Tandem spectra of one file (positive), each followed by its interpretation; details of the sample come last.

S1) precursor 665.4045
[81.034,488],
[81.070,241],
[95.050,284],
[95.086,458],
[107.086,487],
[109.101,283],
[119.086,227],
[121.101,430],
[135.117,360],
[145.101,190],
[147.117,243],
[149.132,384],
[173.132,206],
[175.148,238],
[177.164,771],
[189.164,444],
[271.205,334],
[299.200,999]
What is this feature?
Low-mass fragments fit 173.132 C13H17+, 149.132 C11H17+, 119.086 C9H11+, 109.101 C8H13+, 107.086 C8H11+, 95.086 C7H11+, 95.050 C6H7O+, 81.070 C6H9+, 81.034 C5H5O+. Eluted at 434 s.

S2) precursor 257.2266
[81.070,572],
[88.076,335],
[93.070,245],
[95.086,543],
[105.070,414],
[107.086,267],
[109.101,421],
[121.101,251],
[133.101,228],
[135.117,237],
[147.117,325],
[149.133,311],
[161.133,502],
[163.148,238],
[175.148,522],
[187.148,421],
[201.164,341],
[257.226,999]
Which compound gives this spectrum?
Low-mass fragments fit 163.148 C12H19+, 161.133 C12H17+, 149.133 C11H17+, 109.101 C8H13+, 107.086 C8H11+, 105.070 C8H9+, 95.086 C7H11+, 93.070 C7H9+, 81.070 C6H9+. Eluted at 433 s.

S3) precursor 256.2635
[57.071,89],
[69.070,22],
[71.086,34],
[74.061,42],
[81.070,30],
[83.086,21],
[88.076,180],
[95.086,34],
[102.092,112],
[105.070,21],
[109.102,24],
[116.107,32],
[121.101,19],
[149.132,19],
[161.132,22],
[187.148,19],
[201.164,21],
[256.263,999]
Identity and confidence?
Low-mass fragments fit 116.107 C6H14NO+, 102.092 C5H12NO+, 88.076 C4H10NO+, 83.086 C6H11+, 74.061 C3H8NO+, 71.086 C5H11+, 69.070 C5H9+. Eluted at 428 s.

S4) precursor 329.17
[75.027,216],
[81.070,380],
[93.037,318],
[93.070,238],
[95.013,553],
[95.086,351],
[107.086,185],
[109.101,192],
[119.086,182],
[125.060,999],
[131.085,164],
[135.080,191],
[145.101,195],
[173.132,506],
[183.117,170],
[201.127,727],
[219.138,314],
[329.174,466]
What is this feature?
Low-mass fragments fit 135.080 C9H11O+, 125.060 C7H9O2+, 119.086 C9H11+, 109.101 C8H13+, 107.086 C8H11+, 95.086 C7H11+, 95.013 C5H3O2+, 93.070 C7H9+, 81.070 C6H9+. Eluted at 426 s.

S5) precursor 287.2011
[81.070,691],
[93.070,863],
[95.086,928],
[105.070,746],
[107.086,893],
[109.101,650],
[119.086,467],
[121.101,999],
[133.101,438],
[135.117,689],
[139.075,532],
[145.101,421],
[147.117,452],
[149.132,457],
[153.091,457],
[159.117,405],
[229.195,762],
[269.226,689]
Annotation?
Low-mass fragments fit 149.132 C11H17+, 119.086 C9H11+, 109.101 C8H13+, 107.086 C8H11+, 105.070 C8H9+, 95.086 C7H11+, 93.070 C7H9+, 81.070 C6H9+. Eluted at 433 s.

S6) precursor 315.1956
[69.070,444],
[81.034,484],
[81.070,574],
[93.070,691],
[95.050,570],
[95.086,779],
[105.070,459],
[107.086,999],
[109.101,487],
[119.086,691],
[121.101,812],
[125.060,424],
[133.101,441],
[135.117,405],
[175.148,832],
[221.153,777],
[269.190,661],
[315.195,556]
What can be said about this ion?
Low-mass fragments fit 125.060 C7H9O2+, 119.086 C9H11+, 109.101 C8H13+, 107.086 C8H11+, 105.070 C8H9+, 95.086 C7H11+, 95.050 C6H7O+, 93.070 C7H9+, 81.070 C6H9+, 81.034 C5H5O+, 69.070 C5H9+. Eluted at 436 s.

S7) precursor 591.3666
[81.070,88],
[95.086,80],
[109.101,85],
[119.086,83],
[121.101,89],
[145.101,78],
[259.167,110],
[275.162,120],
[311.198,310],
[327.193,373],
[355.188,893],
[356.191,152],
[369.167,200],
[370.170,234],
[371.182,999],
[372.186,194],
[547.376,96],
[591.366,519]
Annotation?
Low-mass fragments fit 119.086 C9H11+, 109.101 C8H13+, 95.086 C7H11+, 81.070 C6H9+. Eluted at 435 s.

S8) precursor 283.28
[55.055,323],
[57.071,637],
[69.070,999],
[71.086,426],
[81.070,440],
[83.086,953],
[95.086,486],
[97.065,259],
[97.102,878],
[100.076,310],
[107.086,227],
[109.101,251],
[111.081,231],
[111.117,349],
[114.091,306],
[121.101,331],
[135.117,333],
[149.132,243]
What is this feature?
Low-mass fragments fit 83.086 C6H11+, 81.070 C6H9+, 71.086 C5H11+. Eluted at 440 s.

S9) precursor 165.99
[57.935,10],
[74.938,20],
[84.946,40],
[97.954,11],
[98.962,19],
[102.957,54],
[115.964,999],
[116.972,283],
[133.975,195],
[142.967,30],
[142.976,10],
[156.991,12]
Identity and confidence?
Reads as inorganic or metal-containing ion. (p = 0.80). Eluted at 435 s.

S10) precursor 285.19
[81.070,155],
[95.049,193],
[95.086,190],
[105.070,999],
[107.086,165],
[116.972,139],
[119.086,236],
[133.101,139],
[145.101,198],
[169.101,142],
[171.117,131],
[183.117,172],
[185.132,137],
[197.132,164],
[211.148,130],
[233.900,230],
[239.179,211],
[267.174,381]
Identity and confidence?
Low-mass fragments fit 107.086 C8H11+, 95.086 C7H11+, 95.049 C6H7O+, 81.070 C6H9+. Eluted at 434 s.

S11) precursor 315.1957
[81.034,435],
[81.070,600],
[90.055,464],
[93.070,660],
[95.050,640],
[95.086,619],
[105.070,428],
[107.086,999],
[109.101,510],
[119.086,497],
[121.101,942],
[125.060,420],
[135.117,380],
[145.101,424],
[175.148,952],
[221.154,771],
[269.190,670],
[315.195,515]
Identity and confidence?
Low-mass fragments fit 125.060 C7H9O2+, 119.086 C9H11+, 109.101 C8H13+, 107.086 C8H11+, 105.070 C8H9+, 95.086 C7H11+, 95.050 C6H7O+, 93.070 C7H9+, 90.055 C3H8NO2+, 81.070 C6H9+, 81.034 C5H5O+. Eluted at 425 s.

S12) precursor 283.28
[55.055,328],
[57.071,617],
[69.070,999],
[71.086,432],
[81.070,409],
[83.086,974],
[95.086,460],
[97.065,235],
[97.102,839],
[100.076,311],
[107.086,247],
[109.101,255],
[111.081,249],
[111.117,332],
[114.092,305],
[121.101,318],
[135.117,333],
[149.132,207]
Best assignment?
Low-mass fragments fit 83.086 C6H11+, 81.070 C6H9+, 71.086 C5H11+, 69.070 C5H9+. Eluted at 436 s.

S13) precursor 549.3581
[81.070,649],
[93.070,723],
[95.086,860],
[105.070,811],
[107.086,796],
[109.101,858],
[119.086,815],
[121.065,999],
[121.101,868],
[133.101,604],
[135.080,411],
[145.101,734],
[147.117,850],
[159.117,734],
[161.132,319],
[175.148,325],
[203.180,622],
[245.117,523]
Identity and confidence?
Low-mass fragments fit 161.132 C12H17+, 135.080 C9H11O+, 121.065 C8H9O+, 119.086 C9H11+, 109.101 C8H13+, 107.086 C8H11+, 105.070 C8H9+, 95.086 C7H11+, 93.070 C7H9+, 81.070 C6H9+. Eluted at 431 s.

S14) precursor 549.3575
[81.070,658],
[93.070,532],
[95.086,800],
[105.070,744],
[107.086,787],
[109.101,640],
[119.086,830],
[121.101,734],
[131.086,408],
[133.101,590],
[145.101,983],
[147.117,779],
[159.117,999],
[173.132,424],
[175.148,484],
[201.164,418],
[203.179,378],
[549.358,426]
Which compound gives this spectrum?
Low-mass fragments fit 173.132 C13H17+, 119.086 C9H11+, 109.101 C8H13+, 107.086 C8H11+, 105.070 C8H9+, 95.086 C7H11+, 93.070 C7H9+, 81.070 C6H9+. Eluted at 436 s.

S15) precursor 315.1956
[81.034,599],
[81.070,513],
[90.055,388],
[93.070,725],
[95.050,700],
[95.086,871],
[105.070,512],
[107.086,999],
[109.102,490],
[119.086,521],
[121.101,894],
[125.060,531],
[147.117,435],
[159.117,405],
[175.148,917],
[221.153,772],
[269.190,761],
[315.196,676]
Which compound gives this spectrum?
Low-mass fragments fit 125.060 C7H9O2+, 119.086 C9H11+, 109.102 C8H13+, 107.086 C8H11+, 105.070 C8H9+, 95.086 C7H11+, 95.050 C6H7O+, 93.070 C7H9+, 90.055 C3H8NO2+, 81.070 C6H9+, 81.034 C5H5O+. Eluted at 432 s.

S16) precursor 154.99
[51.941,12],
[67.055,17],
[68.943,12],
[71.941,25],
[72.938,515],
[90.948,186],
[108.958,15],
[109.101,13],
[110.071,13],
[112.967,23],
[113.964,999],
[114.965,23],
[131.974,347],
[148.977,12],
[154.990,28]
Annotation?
Reads as inorganic or metal-containing ion. (p = 0.80). Eluted at 433 s.

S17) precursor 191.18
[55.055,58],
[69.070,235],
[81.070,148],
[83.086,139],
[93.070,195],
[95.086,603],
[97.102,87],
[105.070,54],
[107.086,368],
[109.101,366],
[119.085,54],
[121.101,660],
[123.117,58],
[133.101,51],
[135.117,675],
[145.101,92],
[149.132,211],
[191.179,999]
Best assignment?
Low-mass fragments fit 149.132 C11H17+, 123.117 C9H15+, 119.085 C9H11+, 109.101 C8H13+, 107.086 C8H11+, 105.070 C8H9+, 97.102 C7H13+, 95.086 C7H11+, 93.070 C7H9+, 83.086 C6H11+, 81.070 C6H9+, 69.070 C5H9+. Eluted at 428 s.

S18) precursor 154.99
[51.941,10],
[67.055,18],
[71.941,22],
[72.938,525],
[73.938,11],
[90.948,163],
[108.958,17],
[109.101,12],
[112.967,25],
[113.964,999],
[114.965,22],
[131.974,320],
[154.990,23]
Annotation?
Reads as inorganic or metal-containing ion. (p = 0.80). Eluted at 429 s.

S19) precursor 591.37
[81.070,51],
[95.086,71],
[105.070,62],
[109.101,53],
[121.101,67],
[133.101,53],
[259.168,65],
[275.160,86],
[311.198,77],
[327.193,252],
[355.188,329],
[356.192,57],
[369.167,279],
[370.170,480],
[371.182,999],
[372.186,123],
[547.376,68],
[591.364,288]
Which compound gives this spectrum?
Low-mass fragments fit 109.101 C8H13+, 105.070 C8H9+, 95.086 C7H11+, 81.070 C6H9+. Eluted at 431 s.

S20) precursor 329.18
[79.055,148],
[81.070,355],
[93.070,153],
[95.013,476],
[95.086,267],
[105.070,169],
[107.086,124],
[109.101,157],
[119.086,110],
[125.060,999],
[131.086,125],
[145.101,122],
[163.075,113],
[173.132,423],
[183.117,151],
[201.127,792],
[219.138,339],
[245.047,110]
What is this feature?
Low-mass fragments fit 125.060 C7H9O2+, 119.086 C9H11+, 109.101 C8H13+, 107.086 C8H11+, 105.070 C8H9+, 95.086 C7H11+, 95.013 C5H3O2+, 93.070 C7H9+, 81.070 C6H9+, 79.055 C6H7+. Eluted at 434 s.

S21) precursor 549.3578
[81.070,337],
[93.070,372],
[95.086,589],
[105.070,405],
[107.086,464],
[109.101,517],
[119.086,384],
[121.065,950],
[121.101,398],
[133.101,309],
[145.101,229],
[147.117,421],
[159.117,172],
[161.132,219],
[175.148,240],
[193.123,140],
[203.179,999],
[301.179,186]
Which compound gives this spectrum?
Low-mass fragments fit 161.132 C12H17+, 121.065 C8H9O+, 119.086 C9H11+, 109.101 C8H13+, 107.086 C8H11+, 105.070 C8H9+, 95.086 C7H11+, 93.070 C7H9+, 81.070 C6H9+. Eluted at 428 s.

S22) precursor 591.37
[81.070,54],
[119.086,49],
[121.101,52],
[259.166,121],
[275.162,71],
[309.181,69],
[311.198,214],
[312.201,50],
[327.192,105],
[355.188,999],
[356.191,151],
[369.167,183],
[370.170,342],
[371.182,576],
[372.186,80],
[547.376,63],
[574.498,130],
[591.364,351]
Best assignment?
Low-mass fragments fit 81.070 C6H9+. Eluted at 427 s.

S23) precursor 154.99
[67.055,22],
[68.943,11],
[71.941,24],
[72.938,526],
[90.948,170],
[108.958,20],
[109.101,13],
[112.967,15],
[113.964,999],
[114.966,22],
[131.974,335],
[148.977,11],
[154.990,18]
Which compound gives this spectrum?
Reads as inorganic or metal-containing ion. (p = 0.80). Eluted at 436 s.

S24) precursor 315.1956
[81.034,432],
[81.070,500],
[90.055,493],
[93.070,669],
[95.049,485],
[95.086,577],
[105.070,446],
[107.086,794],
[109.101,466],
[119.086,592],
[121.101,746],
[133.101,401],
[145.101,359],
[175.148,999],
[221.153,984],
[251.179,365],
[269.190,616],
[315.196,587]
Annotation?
Low-mass fragments fit 119.086 C9H11+, 109.101 C8H13+, 107.086 C8H11+, 105.070 C8H9+, 95.086 C7H11+, 95.049 C6H7O+, 93.070 C7H9+, 90.055 C3H8NO2+, 81.070 C6H9+, 81.034 C5H5O+. Eluted at 429 s.

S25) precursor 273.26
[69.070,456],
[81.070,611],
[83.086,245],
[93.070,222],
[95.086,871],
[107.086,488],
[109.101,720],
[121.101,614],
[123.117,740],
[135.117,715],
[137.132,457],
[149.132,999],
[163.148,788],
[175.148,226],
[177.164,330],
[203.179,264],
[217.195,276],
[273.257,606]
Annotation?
Low-mass fragments fit 83.086 C6H11+, 81.070 C6H9+, 69.070 C5H9+. Eluted at 427 s.

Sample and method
Organism or sample type: Euphorbiaceae
Instrument: Q-Exactive Plus
Preparation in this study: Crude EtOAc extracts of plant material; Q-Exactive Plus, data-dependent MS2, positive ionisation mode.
Material: plant crude extract
Method: Q-Exactive Plus, ddMS2, positive mode
Extract: ethyl acetate
Setting: New Caledonia
Data set: New Caledonian Euphorbiaceae part1
